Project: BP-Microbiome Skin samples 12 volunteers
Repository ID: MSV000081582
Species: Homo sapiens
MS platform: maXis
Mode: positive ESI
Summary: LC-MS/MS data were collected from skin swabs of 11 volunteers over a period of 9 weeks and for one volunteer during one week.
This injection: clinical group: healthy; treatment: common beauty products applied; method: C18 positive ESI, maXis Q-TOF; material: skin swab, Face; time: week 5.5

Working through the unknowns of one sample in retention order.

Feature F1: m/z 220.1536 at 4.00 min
83.086 <11> (C6H11+ loss of C4H11NO4)
97.103 <20>
98.107 <11>
118.993 <12>
125.060 <11> (C7H9O2+ loss of C3H13NO2)
125.097 <11> (C8H13O+ loss of C2H9NO3)
135.075 <23>
135.093 <14>
139.075 <11> (C8H11O2+ loss of C2H11NO2)
153.092 <14> (C9H13O2+ loss of CH9NO2)
157.095 <11>
157.120 <10>
161.160 <13>
185.123 <13>
189.113 <11> (C9H17O4+ loss of CH5N)
203.127 <100> (C10H19O4+ loss of NH3)
204.128 <22>
205.051 <7>
205.963 <2>
What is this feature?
Tentative composition C10H22NO4+. (p = 0.81)

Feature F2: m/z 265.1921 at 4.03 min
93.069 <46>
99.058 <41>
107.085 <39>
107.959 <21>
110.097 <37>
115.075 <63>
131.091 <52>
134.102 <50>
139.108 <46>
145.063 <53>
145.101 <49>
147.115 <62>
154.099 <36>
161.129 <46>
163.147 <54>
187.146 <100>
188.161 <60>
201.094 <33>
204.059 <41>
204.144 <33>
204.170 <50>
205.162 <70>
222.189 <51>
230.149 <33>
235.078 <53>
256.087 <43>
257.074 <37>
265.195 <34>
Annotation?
Composition C15H25N2O2+; not identified further. A better scan would help confirm this. Much of the strong signal is not assigned to this ion.

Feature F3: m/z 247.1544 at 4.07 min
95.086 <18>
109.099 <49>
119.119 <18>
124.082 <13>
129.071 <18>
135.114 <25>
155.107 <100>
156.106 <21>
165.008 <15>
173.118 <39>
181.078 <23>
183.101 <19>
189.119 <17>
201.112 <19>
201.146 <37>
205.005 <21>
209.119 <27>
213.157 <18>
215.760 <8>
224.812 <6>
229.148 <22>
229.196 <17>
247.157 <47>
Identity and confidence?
Ion C12H23O5+, likely [M+H]+ of C12H22O5; structure open.

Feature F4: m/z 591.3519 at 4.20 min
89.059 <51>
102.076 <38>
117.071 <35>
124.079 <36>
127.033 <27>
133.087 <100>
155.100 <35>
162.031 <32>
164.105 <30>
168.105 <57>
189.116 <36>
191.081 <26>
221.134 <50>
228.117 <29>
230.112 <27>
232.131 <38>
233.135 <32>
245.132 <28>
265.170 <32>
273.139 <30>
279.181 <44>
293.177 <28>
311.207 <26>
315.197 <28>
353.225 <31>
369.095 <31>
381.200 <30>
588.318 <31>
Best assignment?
Low-mass fragments fit 117.071 C9H9+, 89.059 C4H9O2+. Commonly read as 89.059 (polyethylene glycol unit), though other structures fit.

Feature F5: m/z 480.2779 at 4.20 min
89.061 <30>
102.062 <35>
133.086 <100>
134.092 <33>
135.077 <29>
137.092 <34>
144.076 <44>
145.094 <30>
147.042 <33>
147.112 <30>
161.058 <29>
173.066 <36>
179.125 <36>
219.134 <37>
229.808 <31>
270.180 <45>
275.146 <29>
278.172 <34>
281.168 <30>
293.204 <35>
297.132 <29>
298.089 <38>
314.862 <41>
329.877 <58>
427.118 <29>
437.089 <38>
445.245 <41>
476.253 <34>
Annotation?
Low-mass fragments fit 144.076 C5H10N3O2+, 89.061 C4H9O2+. Commonly read as 89.061 (polyethylene glycol unit), though other structures fit.

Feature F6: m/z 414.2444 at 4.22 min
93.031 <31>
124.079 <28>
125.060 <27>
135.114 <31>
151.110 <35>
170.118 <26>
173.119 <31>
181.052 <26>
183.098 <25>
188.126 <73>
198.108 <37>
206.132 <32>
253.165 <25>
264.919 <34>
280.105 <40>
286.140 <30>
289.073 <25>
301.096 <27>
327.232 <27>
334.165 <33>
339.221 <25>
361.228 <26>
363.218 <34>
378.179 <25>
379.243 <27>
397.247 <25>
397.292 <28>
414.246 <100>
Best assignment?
Low-mass fragments fit 170.118 C9H16NO2+.

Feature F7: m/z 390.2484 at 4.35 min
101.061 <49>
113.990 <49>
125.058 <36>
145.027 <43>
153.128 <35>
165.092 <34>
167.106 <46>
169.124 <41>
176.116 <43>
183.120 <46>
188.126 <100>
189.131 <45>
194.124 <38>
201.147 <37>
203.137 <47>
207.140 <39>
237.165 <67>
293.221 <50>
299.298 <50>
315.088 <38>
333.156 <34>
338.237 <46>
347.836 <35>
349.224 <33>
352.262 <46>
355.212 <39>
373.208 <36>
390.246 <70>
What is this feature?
Precursor loses H2O + NH3 to 355.212. Low-mass fragments fit 153.128 C10H17O+, 101.061 C5H9O2+.

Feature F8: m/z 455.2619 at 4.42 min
114.092 <9>
119.082 <6>
123.087 <8>
125.060 <9> (C7H9O2+)
141.090 <8>
173.066 <8>
177.091 <8> (C11H13O2+)
195.028 <8> (C9H7O5+)
207.129 <7>
210.089 <9>
217.190 <6>
220.280 <8>
228.117 <6>
238.146 <7>
239.126 <100>
240.125 <12>
241.118 <6>
242.129 <7>
261.109 <6>
271.175 <8>
275.101 <7>
284.153 <8>
289.161 <6> (C12H26NaO6+ loss of C10H14O2)
326.179 <8>
348.166 <8>
357.261 <6>
368.244 <6>
380.987 <8>
What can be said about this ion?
Tentatively azelaic acid monoethyl ester, CCOC(=O)CCCCCCCC(=O)O (C11H20O4, [2M+Na]+). This ion alone may not settle the call. (p = 0.62)

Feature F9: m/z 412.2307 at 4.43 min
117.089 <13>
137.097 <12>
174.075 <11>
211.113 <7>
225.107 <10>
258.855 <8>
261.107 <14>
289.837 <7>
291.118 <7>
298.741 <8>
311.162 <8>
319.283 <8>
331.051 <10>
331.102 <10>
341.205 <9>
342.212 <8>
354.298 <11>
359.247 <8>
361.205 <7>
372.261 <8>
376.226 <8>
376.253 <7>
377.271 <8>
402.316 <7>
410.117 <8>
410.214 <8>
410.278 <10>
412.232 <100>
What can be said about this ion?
Precursor loses HCl to 376.253. Low-mass fragments fit 137.097 C9H13O+.

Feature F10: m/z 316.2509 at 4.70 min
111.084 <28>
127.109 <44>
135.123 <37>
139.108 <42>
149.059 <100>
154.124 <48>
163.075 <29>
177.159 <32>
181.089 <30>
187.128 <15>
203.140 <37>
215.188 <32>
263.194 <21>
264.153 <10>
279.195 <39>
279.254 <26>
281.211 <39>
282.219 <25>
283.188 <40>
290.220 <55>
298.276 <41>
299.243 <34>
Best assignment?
Tentative composition C17H34NO4+. A better scan would help confirm this. Much of the strong signal is not assigned to this ion.

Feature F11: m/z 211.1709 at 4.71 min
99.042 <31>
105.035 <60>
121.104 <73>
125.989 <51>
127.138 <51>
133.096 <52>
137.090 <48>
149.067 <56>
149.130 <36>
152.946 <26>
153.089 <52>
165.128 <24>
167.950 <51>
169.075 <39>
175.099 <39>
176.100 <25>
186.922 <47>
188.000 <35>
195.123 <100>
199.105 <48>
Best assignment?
Precursor loses C2H6O to 165.128.

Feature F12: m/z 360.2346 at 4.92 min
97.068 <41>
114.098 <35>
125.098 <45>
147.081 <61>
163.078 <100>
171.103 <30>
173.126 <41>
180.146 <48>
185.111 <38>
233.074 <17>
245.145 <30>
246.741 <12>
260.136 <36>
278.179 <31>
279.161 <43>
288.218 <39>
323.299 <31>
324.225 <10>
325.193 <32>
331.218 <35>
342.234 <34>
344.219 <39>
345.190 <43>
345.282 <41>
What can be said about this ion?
Tentative composition C16H35NNaO6+. This ion alone may not settle the call. Much of the strong signal is not assigned to this ion.

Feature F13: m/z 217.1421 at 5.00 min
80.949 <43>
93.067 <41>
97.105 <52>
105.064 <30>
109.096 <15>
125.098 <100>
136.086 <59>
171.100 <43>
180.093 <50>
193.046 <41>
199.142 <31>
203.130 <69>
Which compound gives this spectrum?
Precursor loses C2H6O to 171.100.

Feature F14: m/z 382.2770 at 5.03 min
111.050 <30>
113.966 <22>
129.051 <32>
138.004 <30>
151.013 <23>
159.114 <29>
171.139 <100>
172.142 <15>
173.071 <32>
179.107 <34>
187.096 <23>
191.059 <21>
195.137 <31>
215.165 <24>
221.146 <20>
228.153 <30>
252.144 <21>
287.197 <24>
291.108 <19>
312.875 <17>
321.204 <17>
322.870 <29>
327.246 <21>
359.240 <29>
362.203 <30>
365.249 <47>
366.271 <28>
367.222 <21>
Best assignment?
Tentative composition C18H40NO7+. A better scan would help confirm this. Much of the strong signal is not assigned to this ion.

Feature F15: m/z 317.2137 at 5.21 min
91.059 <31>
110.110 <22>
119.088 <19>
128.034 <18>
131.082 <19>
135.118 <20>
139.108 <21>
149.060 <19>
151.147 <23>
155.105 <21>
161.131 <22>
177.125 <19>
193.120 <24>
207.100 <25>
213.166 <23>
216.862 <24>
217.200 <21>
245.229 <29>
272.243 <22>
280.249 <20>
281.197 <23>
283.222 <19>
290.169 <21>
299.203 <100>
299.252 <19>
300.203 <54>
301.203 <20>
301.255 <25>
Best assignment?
Precursor loses H2O to 299.203. Low-mass fragments fit 135.118 C10H15+.
